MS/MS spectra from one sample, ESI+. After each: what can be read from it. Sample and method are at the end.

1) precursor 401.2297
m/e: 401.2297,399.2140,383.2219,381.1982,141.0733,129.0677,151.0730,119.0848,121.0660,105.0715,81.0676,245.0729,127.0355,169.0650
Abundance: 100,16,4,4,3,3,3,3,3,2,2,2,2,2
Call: Best ion formula, uncertain: C22H34NaO5+. Elutes at 335 s.

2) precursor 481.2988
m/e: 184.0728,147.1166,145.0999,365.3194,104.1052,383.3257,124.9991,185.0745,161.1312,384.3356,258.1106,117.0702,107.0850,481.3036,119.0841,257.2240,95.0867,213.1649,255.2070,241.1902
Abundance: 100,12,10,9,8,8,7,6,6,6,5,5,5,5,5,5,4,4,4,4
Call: Small ions: 161.1312 C12H17+, 147.1166 C11H15+, 145.0999 C11H13+, 117.0702 C9H9+. No formula scored well. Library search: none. Elutes at 358 s.

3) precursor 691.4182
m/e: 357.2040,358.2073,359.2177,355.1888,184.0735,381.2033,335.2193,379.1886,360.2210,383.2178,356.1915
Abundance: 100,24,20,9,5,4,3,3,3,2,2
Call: Best ion formula, uncertain: C40H60NaO8+. Elutes at 388 s.
Annotated peaks: 359.2177 C20H32NaO4+

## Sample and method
Source given for the study: food metagenome
MS platform: maXis
Extract: ethanol-water
Material: food
Method: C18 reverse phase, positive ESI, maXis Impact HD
Project: GFOP - Food - Plate1-26;28
Tags: Food, Global FoodOmics, GFOP, Beverage
